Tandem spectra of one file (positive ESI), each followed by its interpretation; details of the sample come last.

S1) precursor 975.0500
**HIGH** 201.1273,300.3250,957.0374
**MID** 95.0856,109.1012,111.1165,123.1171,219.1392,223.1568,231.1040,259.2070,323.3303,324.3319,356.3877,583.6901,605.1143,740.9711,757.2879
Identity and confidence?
Losses from the precursor: H2O to 957.0374. Low-mass fragments fit 123.1171 C9H15+, 111.1165 C8H15+, 109.1012 C8H13+, 95.0856 C7H11+. Retention 75.3 min.

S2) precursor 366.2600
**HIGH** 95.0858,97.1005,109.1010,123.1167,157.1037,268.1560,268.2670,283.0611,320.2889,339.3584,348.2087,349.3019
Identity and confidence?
Best ion formula, uncertain: C21H36NO4+. This scan alone may not settle the call. Retention 76.2 min.
Chance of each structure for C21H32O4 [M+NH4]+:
  COC(=O)C1(C)CCCC2(C)C1CCC1=CC3(C(C)C)CCC12OO3: 0.24
  COC(=O)C1(C)CCCC2(C)C3CCC4CC3(CCC12)CC4C(=O)O: 0.04
  none of these: 0.72
Peak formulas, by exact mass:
  m/z 95.0858 C7H11+
  m/z 97.1005 C7H13+
  m/z 109.1010 C8H13+
  m/z 123.1167 C9H15+
  m/z 268.1560 C14H22NO4+ (loss of C7H14)

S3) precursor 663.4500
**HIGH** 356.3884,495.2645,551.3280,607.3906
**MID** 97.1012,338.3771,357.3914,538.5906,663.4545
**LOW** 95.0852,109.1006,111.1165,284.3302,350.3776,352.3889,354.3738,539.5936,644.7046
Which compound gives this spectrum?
Tentatively Tris(2,4-di-tert-butylphenyl)phosphate, CC(C)(C)c1ccc(OP(=O)(Oc2ccc(C(C)(C)C)cc2C(C)(C)C)Oc2ccc(C(C)(C)C)cc2C(C)(C)C)c(C(C)(C)C)c1 (C42H63O4P, [M+H]+). Retention 76.8 min.
Chance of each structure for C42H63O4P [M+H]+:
  Tris(2,4-di-tert-butylphenyl)phosphate, CC(C)(C)c1ccc(OP(=O)(Oc2ccc(C(C)(C)C)cc2C(C)(C)C)Oc2ccc(C(C)(C)C)cc2C(C)(C)C)c(C(C)(C)C)c1: 0.64
  none of these: 0.36
Peak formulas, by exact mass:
  m/z 97.1012 C7H13+
  m/z 495.2645 C30H40O4P+
  m/z 551.3280 C34H48O4P+
  m/z 607.3906 C38H56O4P+ (loss of C4H8)
  m/z 663.4545 precursor

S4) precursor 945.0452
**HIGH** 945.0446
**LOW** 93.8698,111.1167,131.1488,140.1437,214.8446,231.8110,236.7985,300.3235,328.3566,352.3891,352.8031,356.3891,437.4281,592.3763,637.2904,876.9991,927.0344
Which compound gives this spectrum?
Losses from the precursor: H2O to 927.0344. Low-mass fragments fit 140.1437 C9H18N+, 111.1167 C8H15+. Retention 76.5 min.

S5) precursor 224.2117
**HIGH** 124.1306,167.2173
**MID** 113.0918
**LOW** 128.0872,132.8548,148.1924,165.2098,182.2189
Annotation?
The ion is C13H26N3+. This scan alone may not settle the call. Much of the strong signal is not assigned to this ion. Retention 76.3 min.

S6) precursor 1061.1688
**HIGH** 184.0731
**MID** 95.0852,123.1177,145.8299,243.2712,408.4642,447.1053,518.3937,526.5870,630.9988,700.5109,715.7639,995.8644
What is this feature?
Low-mass fragments fit 123.1177 C9H15+, 95.0852 C7H11+. Retention 75.3 min.

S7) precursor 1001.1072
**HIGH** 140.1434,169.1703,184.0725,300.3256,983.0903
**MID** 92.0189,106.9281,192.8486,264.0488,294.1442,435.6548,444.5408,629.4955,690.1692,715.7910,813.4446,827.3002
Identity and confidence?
Low-mass fragments fit 169.1703 C10H21N2+, 140.1434 C9H18N+. Retention 76.7 min.

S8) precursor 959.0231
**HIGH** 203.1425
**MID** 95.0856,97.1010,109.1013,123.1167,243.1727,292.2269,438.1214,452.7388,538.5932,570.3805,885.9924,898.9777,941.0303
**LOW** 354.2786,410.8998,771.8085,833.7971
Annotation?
Low-mass fragments fit 123.1167 C9H15+, 109.1013 C8H13+, 97.1010 C7H13+, 95.0856 C7H11+. Retention 74.4 min.

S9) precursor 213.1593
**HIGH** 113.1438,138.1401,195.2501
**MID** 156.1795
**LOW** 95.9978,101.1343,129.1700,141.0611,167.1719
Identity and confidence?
Tentatively Brivaracetam, CCCC1CC(=O)N(C(CC)C(N)=O)C1 (C11H20N2O2, [M+H]+). Retention 75.8 min.
Chance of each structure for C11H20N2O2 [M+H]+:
  Brivaracetam, CCCC1CC(=O)N(C(CC)C(N)=O)C1: 0.53
  none of these: 0.47

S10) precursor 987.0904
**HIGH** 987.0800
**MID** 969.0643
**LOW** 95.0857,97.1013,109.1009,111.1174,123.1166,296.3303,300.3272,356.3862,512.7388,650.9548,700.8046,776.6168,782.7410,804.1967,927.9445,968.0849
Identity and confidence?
Low-mass fragments fit 123.1166 C9H15+, 111.1174 C8H15+, 109.1009 C8H13+, 97.1013 C7H13+, 95.0857 C7H11+. Retention 76.1 min.

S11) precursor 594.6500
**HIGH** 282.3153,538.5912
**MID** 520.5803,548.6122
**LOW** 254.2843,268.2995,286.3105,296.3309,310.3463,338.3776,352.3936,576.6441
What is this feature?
Best ion formula, uncertain: C40H84NO+. Retention 74.4 min.
Chance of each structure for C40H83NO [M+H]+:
  CCCCCCCCCCCCCCCCCC[N+]([O-])(CCCCCCCCCCCCCCCCCC)C(C)(C)C (in silico): 0.05
  N-butyl-N-octadecyloctadecan-1-amine oxide, CCCCCCCCCCCCCCCCCC[N+]([O-])(CCCC)CCCCCCCCCCCCCCCCCC: 0.05
  none of these: 0.90
Peak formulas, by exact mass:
  m/z 254.2843 C17H36N+
  m/z 268.2995 C18H38N+
  m/z 282.3153 C19H40N+
  m/z 286.3105 C18H40NO+
  m/z 310.3463 C21H44N+
  m/z 338.3776 C23H48N+
  m/z 352.3936 C24H50N+
  m/z 520.5803 C36H74N+ (loss of C4H10O)
  m/z 538.5912 C36H76NO+ (loss of C4H8)
  m/z 548.6122 C38H78N+ (loss of C2H6O)
  m/z 576.6441 C40H82N+ (loss of H2O)

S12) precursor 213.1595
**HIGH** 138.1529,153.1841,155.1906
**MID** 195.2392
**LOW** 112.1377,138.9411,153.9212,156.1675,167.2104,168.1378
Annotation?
Best ion formula, uncertain: C11H21N2O2+. Much of the strong signal is not assigned to this ion. Retention 76.8 min.

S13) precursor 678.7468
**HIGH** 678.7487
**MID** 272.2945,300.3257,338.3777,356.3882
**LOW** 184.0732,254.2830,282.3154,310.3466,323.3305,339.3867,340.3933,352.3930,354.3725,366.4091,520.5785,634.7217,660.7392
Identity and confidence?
Losses from the precursor: H2O to 660.7392. Formula candidates: C46H96NO+ (97% of fragment height). Assuming C46H96NO+: fragments: 660.7392 C46H94N+, 366.4091 C25H52N+, 356.3882 C23H50NO+, 352.3930 C24H50N+, 340.3933 C23H50N+, 338.3777 C23H48N+, 323.3305 C22H43O+, 310.3466 C21H44N+, 300.3257 C19H42NO+, 282.3154 C19H40N+, 272.2945 C17H38NO+. Retention 74.9 min.

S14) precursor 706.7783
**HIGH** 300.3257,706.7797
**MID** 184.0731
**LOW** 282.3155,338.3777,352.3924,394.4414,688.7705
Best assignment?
Formula candidates: C48H100NO+ (82% of fragment height). Assuming C48H100NO+: assigned ions: 338.3777 C23H48N+, 300.3257 C19H42NO+. Retention 75.5 min.

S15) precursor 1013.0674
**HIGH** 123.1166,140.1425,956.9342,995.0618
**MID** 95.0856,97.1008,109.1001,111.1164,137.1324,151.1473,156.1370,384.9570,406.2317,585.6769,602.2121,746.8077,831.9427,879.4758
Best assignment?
Losses from the precursor: H2O to 995.0618. Low-mass fragments fit 140.1425 C9H18N+, 137.1324 C10H17+, 123.1166 C9H15+, 111.1164 C8H15+, 97.1008 C7H13+, 95.0856 C7H11+. Retention 74.6 min.

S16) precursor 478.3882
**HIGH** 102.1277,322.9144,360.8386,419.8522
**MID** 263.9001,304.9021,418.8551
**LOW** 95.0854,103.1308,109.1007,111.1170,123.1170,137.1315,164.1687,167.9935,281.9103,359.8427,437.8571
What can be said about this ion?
Low-mass fragments fit 123.1170 C9H15+, 111.1170 C8H15+, 109.1007 C8H13+, 102.1277 C6H16N+, 95.0854 C7H11+. Retention 76.2 min.

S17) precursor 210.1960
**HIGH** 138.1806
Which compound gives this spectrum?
The ion is C12H24N3+. This scan alone may not settle the call. Much of the strong signal is not assigned to this ion. Retention 74.3 min.

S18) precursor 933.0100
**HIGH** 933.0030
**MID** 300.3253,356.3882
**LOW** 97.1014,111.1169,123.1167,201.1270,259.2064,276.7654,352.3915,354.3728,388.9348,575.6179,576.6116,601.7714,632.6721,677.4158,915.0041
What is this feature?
Losses from the precursor: H2O to 915.0041. Low-mass fragments fit 123.1167 C9H15+, 111.1169 C8H15+, 97.1014 C7H13+. Retention 74.7 min.

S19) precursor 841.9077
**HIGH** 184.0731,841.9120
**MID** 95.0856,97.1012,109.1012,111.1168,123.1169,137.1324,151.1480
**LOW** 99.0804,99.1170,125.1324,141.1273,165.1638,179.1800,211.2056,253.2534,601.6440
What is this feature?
Low-mass fragments fit 165.1638 C12H21+, 151.1480 C11H19+, 137.1324 C10H17+, 125.1324 C9H17+, 123.1169 C9H15+, 111.1168 C8H15+, 109.1012 C8H13+, 97.1012 C7H13+, 95.0856 C7H11+. Retention 74.5 min.

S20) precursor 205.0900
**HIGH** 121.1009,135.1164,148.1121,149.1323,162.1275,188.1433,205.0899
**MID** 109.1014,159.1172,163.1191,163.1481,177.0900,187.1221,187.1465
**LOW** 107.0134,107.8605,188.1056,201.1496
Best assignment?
Low-mass fragments fit 109.1014 C8H13+. Retention 74.5 min.

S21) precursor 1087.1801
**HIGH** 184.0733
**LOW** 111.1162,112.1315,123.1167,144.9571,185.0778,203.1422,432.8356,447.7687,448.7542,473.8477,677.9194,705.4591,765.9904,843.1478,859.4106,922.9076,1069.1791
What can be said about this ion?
Low-mass fragments fit 123.1167 C9H15+, 111.1162 C8H15+. Retention 76.3 min.

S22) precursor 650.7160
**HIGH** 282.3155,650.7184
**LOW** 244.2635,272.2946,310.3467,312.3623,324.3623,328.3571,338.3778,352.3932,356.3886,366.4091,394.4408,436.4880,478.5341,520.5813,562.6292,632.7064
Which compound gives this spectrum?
C44H92NO+; most likely C44H91NO as [M+H]+. No structure assigned. Retention 74.3 min.
Peak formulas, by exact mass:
  m/z 272.2946 C17H38NO+
  m/z 282.3155 C19H40N+
  m/z 310.3467 C21H44N+
  m/z 312.3623 C21H46N+
  m/z 328.3571 C21H46NO+
  m/z 338.3778 C23H48N+
  m/z 352.3932 C24H50N+
  m/z 520.5813 C36H74N+
  m/z 562.6292 C39H80N+ (loss of C5H12O)
  m/z 632.7064 C44H90N+ (loss of H2O)
  m/z 650.7184 precursor

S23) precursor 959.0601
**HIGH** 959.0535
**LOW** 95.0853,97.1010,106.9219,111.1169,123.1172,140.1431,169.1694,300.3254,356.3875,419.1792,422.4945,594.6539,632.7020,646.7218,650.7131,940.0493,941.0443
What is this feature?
Low-mass fragments fit 169.1694 C10H21N2+, 140.1431 C9H18N+, 123.1172 C9H15+, 111.1169 C8H15+, 97.1010 C7H13+, 95.0853 C7H11+. Retention 75.9 min.

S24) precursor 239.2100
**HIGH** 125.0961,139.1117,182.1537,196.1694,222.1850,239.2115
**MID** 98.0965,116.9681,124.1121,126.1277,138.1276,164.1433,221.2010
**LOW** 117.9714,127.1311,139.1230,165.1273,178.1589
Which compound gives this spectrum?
C14H27N2O+; most likely C14H26N2O as [M+H]+. No structure assigned. Retention 75.6 min.
Peak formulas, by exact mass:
  m/z 98.0965 C6H12N+
  m/z 124.1121 C8H14N+
  m/z 125.0961 C8H13O+
  m/z 126.1277 C8H16N+
  m/z 138.1276 C9H16N+
  m/z 139.1117 C9H15O+
  m/z 139.1230 C8H15N2+
  m/z 164.1433 C11H18N+ (loss of C3H9NO)
  m/z 165.1273 C11H17O+ (loss of C3H10N2)
  m/z 178.1589 C12H20N+ (loss of C2H7NO)
  m/z 182.1537 C11H20NO+ (loss of C3H7N)
  m/z 196.1694 C12H22NO+ (loss of C2H5N)
  m/z 221.2010 C14H25N2+ (loss of H2O)
  m/z 222.1850 C14H24NO+ (loss of NH3)
  m/z 239.2115 precursor

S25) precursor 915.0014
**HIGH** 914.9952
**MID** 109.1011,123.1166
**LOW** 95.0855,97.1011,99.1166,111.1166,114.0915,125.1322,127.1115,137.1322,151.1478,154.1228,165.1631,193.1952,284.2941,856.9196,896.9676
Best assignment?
Low-mass fragments fit 151.1478 C11H19+, 137.1322 C10H17+, 125.1322 C9H17+, 123.1166 C9H15+, 111.1166 C8H15+, 109.1011 C8H13+, 99.1166 C7H15+, 97.1011 C7H13+, 95.0855 C7H11+. Retention 74.8 min.

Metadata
Species: Homo sapiens
Mass spectrometer: LTQ Orbitrap Velos
Sample metadata: material: primary human airway epithelial cells; treatment: icMERS-CoV infection; method: lipidomics LC-MS/MS positive mode, HSS T3 column, LTQ Orbitrap Velos; time: 48 h
Dataset: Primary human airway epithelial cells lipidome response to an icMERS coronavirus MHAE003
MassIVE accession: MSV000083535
